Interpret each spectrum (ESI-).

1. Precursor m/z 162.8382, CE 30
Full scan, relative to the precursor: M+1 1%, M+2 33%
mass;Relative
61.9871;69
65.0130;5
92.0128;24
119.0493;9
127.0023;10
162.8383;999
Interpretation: Likely inorganic or metal-containing ion. A better scan would help confirm this. tR 1.2 min.

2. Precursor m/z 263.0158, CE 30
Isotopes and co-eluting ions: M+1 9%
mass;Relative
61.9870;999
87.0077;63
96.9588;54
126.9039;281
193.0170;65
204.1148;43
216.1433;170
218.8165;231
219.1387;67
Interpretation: Likely inorganic or metal-containing ion. tR 1.2 min.

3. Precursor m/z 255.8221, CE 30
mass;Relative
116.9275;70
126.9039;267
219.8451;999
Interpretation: Likely inorganic or metal-containing ion. tR 1.2 min.

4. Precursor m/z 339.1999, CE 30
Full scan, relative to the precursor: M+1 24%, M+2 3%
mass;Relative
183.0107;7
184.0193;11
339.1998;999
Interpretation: Ion C19H31O3S-, likely [M-H]- of C19H32O3S; structure open. tR 1.2 min.
Fragment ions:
- m/z 183.0107 C8H7O3S-
- m/z 339.1998 C19H31O3S- (precursor)

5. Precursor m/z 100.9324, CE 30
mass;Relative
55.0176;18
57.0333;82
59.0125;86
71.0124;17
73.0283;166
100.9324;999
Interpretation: Unassigned. The spectrum may be mixed. tR 1.2 min.

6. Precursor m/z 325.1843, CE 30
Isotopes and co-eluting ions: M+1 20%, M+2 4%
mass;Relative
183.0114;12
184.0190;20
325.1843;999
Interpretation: Tentatively 4-dodecan-2-ylbenzenesulfonic acid, CCCCCCCCCCC(C)c1ccc(S(=O)(=O)O)cc1 or a related isomer (C18H30O3S, [M-H]-). tR 1.3 min.
Ranked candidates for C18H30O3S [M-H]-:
- 4-dodecan-2-ylbenzenesulfonic acid, CCCCCCCCCCC(C)c1ccc(S(=O)(=O)O)cc1, p=0.38
- 4-dodecan-3-ylbenzenesulfonic acid, CCCCCCCCCC(CC)c1ccc(S(=O)(=O)O)cc1, p=0.10
- other, p=0.52
Fragment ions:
- m/z 183.0114 C8H7O3S-
- m/z 325.1843 C18H29O3S- (precursor)

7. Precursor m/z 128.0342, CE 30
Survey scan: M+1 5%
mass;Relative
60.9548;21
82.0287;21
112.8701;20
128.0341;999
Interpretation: Tentative composition C5H6NO3-. tR 1.3 min.

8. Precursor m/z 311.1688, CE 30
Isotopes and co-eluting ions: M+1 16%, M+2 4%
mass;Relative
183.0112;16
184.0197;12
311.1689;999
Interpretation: Ion C17H27O3S-, likely [M-H]- of C17H28O3S; structure open. Class: Benzene and substituted derivatives. tR 1.3 min.
Ranked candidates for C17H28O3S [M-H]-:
- 4-undecan-2-ylbenzenesulfonic acid, CCCCCCCCCC(C)c1ccc(S(=O)(=O)O)cc1, p=0.19
- other, p=0.81
Fragment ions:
- m/z 183.0112 C8H7O3S-
- m/z 311.1689 C17H27O3S- (precursor)

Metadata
Species: Arabidopsis thaliana
MS platform: Thermo Q Exactive HF hybrid Orbitrap
Preparation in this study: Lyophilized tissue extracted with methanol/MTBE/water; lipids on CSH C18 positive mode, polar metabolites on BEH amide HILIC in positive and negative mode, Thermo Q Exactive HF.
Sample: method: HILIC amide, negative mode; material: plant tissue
Dataset: Arabidopsis Nit1 knockout metabolomics
